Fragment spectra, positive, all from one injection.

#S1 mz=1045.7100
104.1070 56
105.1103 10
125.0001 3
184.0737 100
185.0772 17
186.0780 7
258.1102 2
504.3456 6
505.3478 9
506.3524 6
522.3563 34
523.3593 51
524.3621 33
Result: The ion is C52H105N2O14P2+. What was isolated is the M+2 isotope of that ion. Elutes at 7.9 min.

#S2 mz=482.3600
104.1069 100 C5H14NO+
124.9999 4
133.0860 2
167.9799 4
184.0734 20 C5H15NO4P+
421.2092 9
482.3585 62 C24H53NO6P+ precursor
Result: Probably LPC O-16:0, C24H52NO6P, as [M+H]+. Elutes at 8.4 min.

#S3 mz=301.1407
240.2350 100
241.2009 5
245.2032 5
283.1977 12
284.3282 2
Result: The ion is C16H22NaO4+. Another ion of the same compound would help confirm this. Some main peaks are unassigned, so the spectrum may be mixed. Elutes at 8.7 min.

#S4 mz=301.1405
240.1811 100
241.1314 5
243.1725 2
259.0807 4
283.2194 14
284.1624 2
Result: Best ion formula, uncertain: C16H22NaO4+. Another ion of the same compound would help confirm this. Some main peaks are unassigned, so the spectrum may be mixed. Elutes at 8.5 min.

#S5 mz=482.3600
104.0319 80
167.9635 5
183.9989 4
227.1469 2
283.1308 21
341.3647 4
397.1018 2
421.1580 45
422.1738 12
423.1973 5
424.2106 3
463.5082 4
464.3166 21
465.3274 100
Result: Best ion formula, uncertain: C24H53NO6P+. A better scan would help confirm this. Some main peaks are unassigned, so the spectrum may be mixed. Elutes at 8.5 min.

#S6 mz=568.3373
104.1068 41 C5H14NO+
146.9818 11 C2H5NaO4P+
162.9558 7
184.0732 9
363.2894 4 C23H39O3+
452.2466 4
508.2814 3
509.2632 100 C25H43NaO7P+
Result: Likely formula C28H52NO7P ([M+Na]+, ion C28H52NNaO7P+). Class: Glycerophospholipids. Elutes at 7.5 min.

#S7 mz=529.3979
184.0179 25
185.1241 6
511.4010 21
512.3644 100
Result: Best ion formula, uncertain: C32H53N2O4+. A better scan would help confirm this. Elutes at 7.9 min.

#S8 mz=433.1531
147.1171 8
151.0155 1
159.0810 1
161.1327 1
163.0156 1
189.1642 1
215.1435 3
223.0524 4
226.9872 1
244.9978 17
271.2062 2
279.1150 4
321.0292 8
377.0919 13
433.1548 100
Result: Precursor loses C4H8 to 377.0919. Fragments with one fitting formula: 161.1327 C12H17+, 147.1171 C11H15+. Ranked ion formulas (unconfirmed): C19H31O7P2+ 0.42; C24H27NaO4P+ 0.16. Elutes at 7.7 min.

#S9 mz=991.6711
478.2973 19
496.2930 100 C29H40N2O5+•
497.2109 3
510.3123 7
599.3317 26
Result: The ion is C48H101N2O14P2+. A better scan would help confirm this. Elutes at 7.5 min.

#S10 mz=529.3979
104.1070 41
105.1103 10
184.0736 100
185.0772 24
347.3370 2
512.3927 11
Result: Fragments with one fitting formula: 104.1070 C5H14NO+. Ranked ion formulas (unconfirmed): C25H58N2O7P+ 0.14. Elutes at 7.9 min.

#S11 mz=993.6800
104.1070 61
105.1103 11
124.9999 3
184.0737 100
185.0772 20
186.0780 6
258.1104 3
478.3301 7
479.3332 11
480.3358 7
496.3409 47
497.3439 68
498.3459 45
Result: Best ion formula, uncertain: C48H101N2O14P2+. What was isolated is the M+2 isotope of that ion. Elutes at 7.6 min.

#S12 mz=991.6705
478.2780 17
496.2960 100 C23H48NO6P2+
510.3243 8
599.3421 28 C23H57N2O11P2+
Result: The ion is C48H101N2O14P2+. A better scan would help confirm this. Elutes at 7.7 min.

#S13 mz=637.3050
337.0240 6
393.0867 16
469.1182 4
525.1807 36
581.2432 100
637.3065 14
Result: Precursor loses C4H8 to 581.2432. Ranked ion formulas (unconfirmed): C33H51O8P2+ 0.39. Elutes at 8.3 min.

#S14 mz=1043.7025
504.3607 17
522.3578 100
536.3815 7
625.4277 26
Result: The ion is C52H105N2O14P2+. Another ion of the same compound would help confirm this. Some main peaks are unassigned, so the spectrum may be mixed. Elutes at 7.8 min.

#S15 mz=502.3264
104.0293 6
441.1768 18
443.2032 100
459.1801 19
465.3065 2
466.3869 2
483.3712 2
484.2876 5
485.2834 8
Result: The ion is C24H50NNaO6P+. A better scan would help confirm this. Some main peaks are unassigned, so the spectrum may be mixed. Elutes at 8.2 min.

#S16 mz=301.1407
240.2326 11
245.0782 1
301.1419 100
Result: The ion is C16H22NaO4+. Another ion of the same compound would help confirm this. Elutes at 8.2 min.

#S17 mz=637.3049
337.0241 6 C11H15O8P2+
393.0869 15 C15H23O8P2+
469.1191 4
525.1808 35 C25H35O8P2+
581.2435 100 C29H43O8P2+
637.3068 15 C33H51O8P2+ precursor
Result: Best ion formula, uncertain: C33H51O8P2+. Another ion of the same compound would help confirm this. Elutes at 8.1 min.

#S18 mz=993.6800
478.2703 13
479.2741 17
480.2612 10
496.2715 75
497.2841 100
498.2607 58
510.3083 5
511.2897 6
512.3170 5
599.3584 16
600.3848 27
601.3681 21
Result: Best ion formula, uncertain: C48H101N2O14P2+. What was isolated is the M+2 isotope of that ion. Elutes at 7.6 min.

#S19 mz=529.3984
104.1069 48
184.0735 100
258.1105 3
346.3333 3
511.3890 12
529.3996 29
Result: Precursor loses H2O to 511.3890. Fragments with one fitting formula: 104.1069 C5H14NO+. Elutes at 7.9 min.

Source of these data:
Source: Homo sapiens
Acquired on: LTQ Velos ETD
Clinical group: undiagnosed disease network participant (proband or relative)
Material: blood plasma
Method: LC-MS/MS lipidomics, positive mode
Study: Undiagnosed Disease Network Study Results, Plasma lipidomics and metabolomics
